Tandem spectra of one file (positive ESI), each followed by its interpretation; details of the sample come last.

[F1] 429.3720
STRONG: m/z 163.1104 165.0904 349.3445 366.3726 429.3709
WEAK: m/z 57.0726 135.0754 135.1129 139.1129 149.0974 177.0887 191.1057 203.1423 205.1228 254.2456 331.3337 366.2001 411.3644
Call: Composition C29H49O2+; not identified further. This scan alone may not settle the call. It comes off at 326 s.

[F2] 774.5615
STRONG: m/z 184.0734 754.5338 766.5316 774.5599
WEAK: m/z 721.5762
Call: Tentative composition C42H81NO9P+. It comes off at 340 s.

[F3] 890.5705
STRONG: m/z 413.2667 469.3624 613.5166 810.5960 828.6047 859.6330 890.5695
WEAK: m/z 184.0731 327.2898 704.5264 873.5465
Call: Tentative composition C46H85NO13P+. It comes off at 332 s.

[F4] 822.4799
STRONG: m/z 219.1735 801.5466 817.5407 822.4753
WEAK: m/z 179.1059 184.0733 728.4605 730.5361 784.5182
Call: [M+K]+ of C48H69N3O6; best candidate, uncertain: Irganox 3114, CC(C)(C)c1cc(Cn2c(=O)n(Cc3cc(C(C)(C)C)c(O)c(C(C)(C)C)c3)c(=O)n(Cc3cc(C(C)(C)C)c(O)c(C(C)(C)C)c3)c2=O)cc(C(C)(C)C)c1O. This ion alone may not settle the call. Estimated probability 0.61. It comes off at 349 s.
Assigned peaks: 179.1059 C11H15O2+ | 219.1735 C15H23O+ | 822.4753 C48H69KN3O6+ precursor

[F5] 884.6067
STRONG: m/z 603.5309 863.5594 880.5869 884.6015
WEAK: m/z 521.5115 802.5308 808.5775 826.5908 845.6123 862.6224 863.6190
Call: Tentatively the lipid Hex2Cer 34:1;O2 (C46H87NO13, [M+Na]+). This ion alone may not settle the call. Estimated probability 0.61. It comes off at 354 s.

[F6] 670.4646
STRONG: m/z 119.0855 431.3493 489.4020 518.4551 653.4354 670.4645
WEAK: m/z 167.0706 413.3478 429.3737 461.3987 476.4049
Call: Tentative composition C40H64NO7+. This scan alone may not settle the call. Estimated probability 0.85. It comes off at 327 s.
Assigned peaks: 119.0855 C9H11+ | 429.3737 C29H49O2+ | 431.3493 C28H47O3+ | 461.3987 C30H53O3+ | 518.4551 C33H60NO3+ | 670.4645 C40H64NO7+ precursor

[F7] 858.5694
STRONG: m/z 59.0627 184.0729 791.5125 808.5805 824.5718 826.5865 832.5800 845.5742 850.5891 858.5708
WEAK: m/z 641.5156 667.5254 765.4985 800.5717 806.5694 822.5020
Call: Tentative composition C50H76N5O7+. This ion alone may not settle the call. It comes off at 320 s.

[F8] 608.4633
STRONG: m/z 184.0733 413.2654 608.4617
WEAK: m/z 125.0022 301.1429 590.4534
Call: Tentative composition C32H67NO7P+. Likely class: Glycerophospholipids. Estimated probability 0.80. It comes off at 321 s.
Assigned peaks: 184.0733 C5H15NO4P+ | 413.2654 C19H42O7P+ | 608.4617 C32H67NO7P+ precursor

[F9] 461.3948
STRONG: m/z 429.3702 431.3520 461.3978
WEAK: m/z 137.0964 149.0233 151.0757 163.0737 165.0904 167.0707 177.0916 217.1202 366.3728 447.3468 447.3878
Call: Ion C30H53O3+, likely [M+H]+ of C30H52O3; structure open. This scan alone may not settle the call. Estimated probability 0.73. It comes off at 326 s.
Assigned peaks: 165.0904 C10H13O2+ | 167.0707 C9H11O3+ | 429.3702 C29H49O2+ | 431.3520 C28H47O3+ | 461.3978 C30H53O3+ precursor
Possible structures for C30H52O3 [M+H]+ (probability): COCc1c(C)c2c(c(C)c1O)CCC(C)(CCCC(C)CCCC(C)CCCC(C)C)O2: 0.06 | COC(C)(CCCC(C)CCCC(C)CCCC(C)C)CCC1=C(C)C(=O)C(C)=C(C)C1=O: 0.05 | COCc1c(C)c(C)c(O)c2c1OC(C)(CCCC(C)CCCC(C)CCCC(C)C)CC2: 0.04 | COC1Cc2c(C)c(O)c(C)c(C)c2OC1(C)CCCC(C)CCCC(C)CCCC(C)C: 0.04 | not listed: 0.81

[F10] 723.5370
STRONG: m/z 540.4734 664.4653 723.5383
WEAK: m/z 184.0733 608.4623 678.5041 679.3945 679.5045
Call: Ion C39H77N2NaO6P+, likely [M+Na]+ of C39H77N2O6P; structure open. Estimated probability 0.81. It comes off at 322 s.
Assigned peaks: 664.4653 C36H68NNaO6P+ | 679.5045 C38H73NaO6P+ | 723.5383 C39H77N2NaO6P+ precursor

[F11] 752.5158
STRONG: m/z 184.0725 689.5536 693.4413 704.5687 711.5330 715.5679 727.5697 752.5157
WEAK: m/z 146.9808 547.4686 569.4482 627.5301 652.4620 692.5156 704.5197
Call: Tentative composition C40H76NNaO8P+. This ion alone may not settle the call. It comes off at 348 s.

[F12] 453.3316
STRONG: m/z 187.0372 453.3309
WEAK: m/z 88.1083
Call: Tentative composition C28H46NaO3+. This ion alone may not settle the call. Estimated probability 0.78. It comes off at 331 s.
Assigned peaks: 187.0372 C9H8NaO3+ | 453.3309 C28H46NaO3+ precursor

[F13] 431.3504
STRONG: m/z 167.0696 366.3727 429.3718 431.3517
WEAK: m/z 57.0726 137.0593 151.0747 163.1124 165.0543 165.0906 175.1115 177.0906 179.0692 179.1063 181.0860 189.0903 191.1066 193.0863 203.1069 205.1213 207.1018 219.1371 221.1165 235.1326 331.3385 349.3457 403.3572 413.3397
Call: Tentative composition C28H47O3+. Estimated probability 0.55. It comes off at 326 s.
Assigned peaks: 137.0593 C8H9O2+ | 151.0747 C9H11O2+ | 163.1124 C11H15O+ | 165.0543 C9H9O3+ | 165.0906 C10H13O2+ | 167.0696 C9H11O3+ | 175.1115 C12H15O+ | 177.0906 C11H13O2+ | 179.0692 C10H11O3+ | 179.1063 C11H15O2+ | 181.0860 C10H13O3+ | 189.0903 C12H13O2+ | 191.1066 C12H15O2+ | 193.0863 C11H13O3+ | 203.1069 C13H15O2+ | 205.1213 C13H17O2+ | 207.1018 C12H15O3+ | 219.1371 C14H19O2+ | 221.1165 C13H17O3+ | 235.1326 C14H19O3+ | 331.3385 C24H43+ | 349.3457 C24H45O+ | 403.3572 C27H47O2+ | 413.3397 C28H45O2+ | 431.3517 C28H47O3+ precursor

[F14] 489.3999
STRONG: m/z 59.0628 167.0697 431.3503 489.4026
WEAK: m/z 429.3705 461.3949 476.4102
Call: Tentative formulas, best first: C25H53N4O5+ (score 0.29, explains 72%). It comes off at 327 s.

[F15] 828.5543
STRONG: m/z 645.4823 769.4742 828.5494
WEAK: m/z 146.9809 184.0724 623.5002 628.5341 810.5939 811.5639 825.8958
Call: Tentatively the lipid PC 38:6 (C46H80NO8P, [M+Na]+). This scan alone may not settle the call. Estimated probability 0.51. It comes off at 361 s.
Assigned peaks: 146.9809 C2H5NaO4P+ | 769.4742 C43H71NaO8P+ | 828.5494 C46H80NNaO8P+ precursor

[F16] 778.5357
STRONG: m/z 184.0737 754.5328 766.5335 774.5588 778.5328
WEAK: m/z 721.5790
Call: Tentative composition C44H77NO8P+. This scan alone may not settle the call. It comes off at 340 s.

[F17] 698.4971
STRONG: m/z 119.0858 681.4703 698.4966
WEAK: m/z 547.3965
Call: Tentative composition C42H68NO7+. Estimated probability 0.58. It comes off at 372 s.
Assigned peaks: 119.0858 C9H11+ | 681.4703 C42H65O7+ | 698.4966 C42H68NO7+ precursor
Possible structures for C42H64O7 [M+NH4]+ (probability): CCCCCCCCCCCCCCCCCC(=O)OCC(O)C1OC(c2ccc(C)c(C)c2)OC2COC(c3ccc(C)c(C)c3)OC21: 0.14 | not listed: 0.86

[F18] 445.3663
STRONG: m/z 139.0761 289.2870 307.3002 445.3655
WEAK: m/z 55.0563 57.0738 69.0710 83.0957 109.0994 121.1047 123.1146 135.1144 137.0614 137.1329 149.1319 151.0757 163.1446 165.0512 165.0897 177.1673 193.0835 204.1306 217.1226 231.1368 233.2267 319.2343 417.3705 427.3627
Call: Composition C29H49O3+; not identified further. This scan alone may not settle the call. Estimated probability 0.97. It comes off at 354 s.
Assigned peaks: 69.0710 C5H9+ | 137.1329 C10H17+ | 139.0761 C8H11O2+ | 149.1319 C11H17+ | 151.0757 C9H11O2+ | 217.1226 C14H17O2+ | 231.1368 C15H19O2+ | 233.2267 C17H29+ | 289.2870 C21H37+ | 307.3002 C21H39O+ | 417.3705 C28H49O2+ | 445.3655 C29H49O3+ precursor

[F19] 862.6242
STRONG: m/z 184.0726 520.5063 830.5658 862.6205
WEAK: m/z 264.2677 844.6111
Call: Composition C46H88NO13+; not identified further. Some main peaks are unassigned, so the spectrum may be mixed. It comes off at 356 s.

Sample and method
Sample origin: Homo sapiens
Material: plasma
Title: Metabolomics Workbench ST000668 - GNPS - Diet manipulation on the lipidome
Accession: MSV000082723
